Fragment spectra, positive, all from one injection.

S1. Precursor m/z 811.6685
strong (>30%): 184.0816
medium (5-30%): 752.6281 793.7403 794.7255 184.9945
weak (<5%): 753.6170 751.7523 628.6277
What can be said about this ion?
Tentative composition C47H92N2O6P+. This scan alone may not settle the call. RT 22.1 min.

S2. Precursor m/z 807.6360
strong (>30%): 624.5704 748.5639 [C42H80NNaO6P+ (loss of C3H9N)]
medium (5-30%): 625.5746 146.9823 [C2H5NaO4P+]
weak (<5%): 749.5684 584.5790 602.5889 807.6378 [C45H89N2NaO6P+ precursor]
Best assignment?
Tentatively the lipid SM 40:2;O2 (C45H89N2O6P, [M+Na]+). RT 22.2 min.

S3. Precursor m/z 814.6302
strong (>30%): 184.0602 [C8H10NO4+]
medium (5-30%): 185.0605 [C12H9O2+] 795.7454 186.0706
weak (<5%): 796.7818
What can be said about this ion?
Likely the lipid PC 38:2 (C46H88NO8P, [M+H]+). This scan alone may not settle the call. RT 22.2 min.

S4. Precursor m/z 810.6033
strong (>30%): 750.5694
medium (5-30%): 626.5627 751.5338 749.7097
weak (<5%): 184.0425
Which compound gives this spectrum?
Tentative composition C46H85NO8P+. This scan alone may not settle the call. Much of the strong signal is not assigned to this ion. RT 20.9 min.

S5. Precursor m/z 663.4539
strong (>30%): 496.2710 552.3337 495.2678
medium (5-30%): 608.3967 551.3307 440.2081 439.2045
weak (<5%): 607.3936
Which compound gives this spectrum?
[M+H]+ of C42H63O4P, probably Tris(2,4-di-tert-butylphenyl)phosphate, CC(C)(C)c1ccc(OP(=O)(Oc2ccc(C(C)(C)C)cc2C(C)(C)C)Oc2ccc(C(C)(C)C)cc2C(C)(C)C)c(C(C)(C)C)c1. RT 21.1 min.

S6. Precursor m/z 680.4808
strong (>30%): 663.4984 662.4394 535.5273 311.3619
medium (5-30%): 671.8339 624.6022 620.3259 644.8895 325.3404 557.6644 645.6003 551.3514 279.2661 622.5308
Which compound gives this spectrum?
Tentative composition C42H67NO4P+. This ion alone may not settle the call. RT 21.1 min.

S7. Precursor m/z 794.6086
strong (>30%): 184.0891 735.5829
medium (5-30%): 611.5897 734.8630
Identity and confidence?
Tentatively the lipid PC O-38:5 (C46H84NO7P, [M+H]+). This scan alone may not settle the call. RT 20.0 min.

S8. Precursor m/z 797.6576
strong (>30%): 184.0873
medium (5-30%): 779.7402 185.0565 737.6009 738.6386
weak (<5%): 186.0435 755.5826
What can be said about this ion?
Tentative composition C46H90N2O6P+. This scan alone may not settle the call. RT 21.5 min.

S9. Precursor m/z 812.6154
strong (>30%): 184.0314 752.5737 [C44H81O7P+•]
medium (5-30%): 751.5685 [C44H80O7P+ (loss of C2H7NO)] 185.0211 [C4H10O6P+] 628.5562 753.5216
weak (<5%): 627.6459 [C44H83O+ (loss of C2H4NO7P)] 793.7813
Identity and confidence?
C46H87NO8P+; most likely C46H86NO8P as [M+H]+. No structure assigned. This scan alone may not settle the call. RT 20.9 min.

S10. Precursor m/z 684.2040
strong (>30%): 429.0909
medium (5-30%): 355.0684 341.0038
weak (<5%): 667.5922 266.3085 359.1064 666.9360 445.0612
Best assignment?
Likely siloxane background ion. This scan alone may not settle the call. RT 21.8 min.

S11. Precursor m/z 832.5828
strong (>30%): 649.5187 146.9823 [C2H5NaO4P+]
medium (5-30%): 773.5113 [C43H75NaO8P+ (loss of C3H9N)] 627.5367 [C41H71O4+] 650.5238 341.3063 [C21H41O3+]
weak (<5%): 489.2392 [C25H39NaO6P+] 832.5851 [C46H84NNaO8P+ precursor]
Which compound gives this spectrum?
Tentatively the lipid PC 38:4 (C46H84NO8P, [M+Na]+). RT 20.6 min.

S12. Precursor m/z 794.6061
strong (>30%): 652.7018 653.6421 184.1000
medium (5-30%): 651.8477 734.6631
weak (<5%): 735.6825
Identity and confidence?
Tentative composition C46H85NO7P+. RT 20.7 min.

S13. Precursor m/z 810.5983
strong (>30%): 146.9824 [C2H5NaO4P+] 627.5342 605.5529 [C39H73O4+] 184.0741
medium (5-30%): 751.5270 [C41H77NaO8P+ (loss of C3H9N)] 628.5387 606.5566 810.6022 [C44H86NNaO8P+ precursor] 752.5323 467.2552 [C23H41NaO6P+]
weak (<5%): 265.2536 469.2706
Identity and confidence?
Ion formula C44H86NNaO8P+; adduct and structure open. This scan alone may not settle the call. RT 22.0 min.

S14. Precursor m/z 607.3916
strong (>30%): 495.2669 [C30H40O4P+ (loss of C8H16)]
medium (5-30%): 551.3303 [C34H48O4P+ (loss of C4H8)] 439.2042 [C26H32O4P+ (loss of C12H24)]
weak (<5%): 383.1414 607.3938 [C38H56O4P+ precursor]
What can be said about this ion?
C38H56O4P+; most likely C38H55O4P as [M+H]+. No structure assigned. RT 21.1 min.
Candidates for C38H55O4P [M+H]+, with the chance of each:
  CC(C)(C)c1ccc(OP(=O)(Oc2ccc(C(C)(C)C)cc2C(C)(C)C)Oc2ccc(C(C)(C)C)cc2C(C)(C)C)cc1 (in silico) (0.16)
  (2-tert-butylphenyl) bis(2,4-ditert-butylphenyl) phosphate, CC(C)(C)c1ccc(OP(=O)(Oc2ccccc2C(C)(C)C)Oc2ccc(C(C)(C)C)cc2C(C)(C)C)c(C(C)(C)C)c1 (0.04)
  none of these (0.80)

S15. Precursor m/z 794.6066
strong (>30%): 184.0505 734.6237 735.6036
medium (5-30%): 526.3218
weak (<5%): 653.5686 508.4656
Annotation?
C46H85NO7P+; most likely C46H84NO7P as [M+H]+. No structure assigned. Likely class: Glycerophospholipids. This scan alone may not settle the call. RT 21.6 min.

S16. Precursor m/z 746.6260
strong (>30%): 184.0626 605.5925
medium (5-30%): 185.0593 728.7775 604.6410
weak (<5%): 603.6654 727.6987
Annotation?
Tentative composition C42H86N2O6P+. The selected precursor is its M+1 isotope peak. RT 21.3 min.

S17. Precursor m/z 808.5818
strong (>30%): 625.5183 146.9823 [C2H5NaO4P+] 603.5366 [C39H71O4+]
medium (5-30%): 749.5118 [C41H75NaO8P+ (loss of C3H9N)] 184.0740 808.5862 [C44H84NNaO8P+ precursor] 465.2394 [C23H39NaO6P+]
weak (<5%): 626.5240
Identity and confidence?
Ion formula C44H84NNaO8P+; adduct and structure open. RT 21.0 min.

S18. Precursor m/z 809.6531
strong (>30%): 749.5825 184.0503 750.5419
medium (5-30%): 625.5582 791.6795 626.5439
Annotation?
Tentative composition C47H90N2O6P+. This scan alone may not settle the call. RT 21.1 min.

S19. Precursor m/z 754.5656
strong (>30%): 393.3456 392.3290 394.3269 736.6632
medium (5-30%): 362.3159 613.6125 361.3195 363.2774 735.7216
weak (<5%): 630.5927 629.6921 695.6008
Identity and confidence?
Tentative composition C43H79NO7P+. The selected precursor is its M+2 isotope peak. RT 22.0 min.

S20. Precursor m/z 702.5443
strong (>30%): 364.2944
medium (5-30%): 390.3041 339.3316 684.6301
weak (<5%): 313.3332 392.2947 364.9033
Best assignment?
Tentative composition C39H77NO7P+. This scan alone may not settle the call. RT 21.7 min.

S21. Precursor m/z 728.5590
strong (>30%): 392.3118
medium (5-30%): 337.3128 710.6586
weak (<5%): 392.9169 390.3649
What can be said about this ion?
Tentative composition C41H79NO7P+. This scan alone may not settle the call. RT 22.1 min.

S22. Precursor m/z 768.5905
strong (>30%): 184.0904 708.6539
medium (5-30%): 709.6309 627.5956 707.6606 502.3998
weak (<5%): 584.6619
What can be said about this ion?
Tentative composition C44H83NO7P+. This scan alone may not settle the call. RT 20.2 min.

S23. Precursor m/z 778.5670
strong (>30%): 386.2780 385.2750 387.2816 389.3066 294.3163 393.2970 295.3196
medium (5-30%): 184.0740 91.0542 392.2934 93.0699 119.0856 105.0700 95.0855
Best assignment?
Tentative composition C45H79NO7P+. The selected precursor is its M+2 isotope peak. RT 21.5 min.

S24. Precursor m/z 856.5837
strong (>30%): 673.5186 146.9823 [C2H5NaO4P+]
medium (5-30%): 651.5368 [C43H71O4+] 797.5124 [C45H75NaO8P+ (loss of C3H9N)] 674.5242
weak (<5%): 513.2393 [C27H39NaO6P+] 856.5844 [C48H84NNaO8P+ precursor] 652.5417 469.2706
What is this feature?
Tentatively the lipid PC 40:6 (C48H84NO8P, [M+Na]+). RT 20.2 min.

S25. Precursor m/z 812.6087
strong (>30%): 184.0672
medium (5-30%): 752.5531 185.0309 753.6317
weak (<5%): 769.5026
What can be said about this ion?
Tentative composition C46H85NO8P+. The selected precursor is its M+2 isotope peak. RT 19.9 min.

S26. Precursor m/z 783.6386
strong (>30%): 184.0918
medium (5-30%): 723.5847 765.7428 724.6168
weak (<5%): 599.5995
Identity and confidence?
Ion formula C45H88N2O6P+; adduct and structure open. This scan alone may not settle the call. Much of the strong signal is not assigned to this ion. RT 20.7 min.

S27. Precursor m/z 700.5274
strong (>30%): 364.2204
medium (5-30%): 337.2767 [C24H35N+•] 682.5416
weak (<5%): 364.8207
What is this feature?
Tentative composition C39H75NO7P+. This scan alone may not settle the call. RT 20.5 min.

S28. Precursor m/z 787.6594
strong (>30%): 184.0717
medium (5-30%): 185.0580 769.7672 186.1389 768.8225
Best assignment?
Tentative composition C45H90N2O6P+. The selected precursor is its M+2 isotope peak. RT 22.0 min.

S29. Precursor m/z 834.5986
strong (>30%): 651.5343 775.5272 [C43H77NaO8P+ (loss of C3H9N)] 146.9824 [C2H5NaO4P+] 834.6019 [C46H86NNaO8P+ precursor]
medium (5-30%): 629.5527 [C41H73O4+] 652.5386 776.5320
weak (<5%): 630.5569 491.2552
Best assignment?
Tentative composition C46H86NNaO8P+. RT 21.3 min.

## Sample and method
Source: Homo sapiens
Acquired on: LTQ Velos ETD
Material: blood plasma
Clinical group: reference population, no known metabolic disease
Method: LC-MS/MS lipidomics positive mode
Dataset: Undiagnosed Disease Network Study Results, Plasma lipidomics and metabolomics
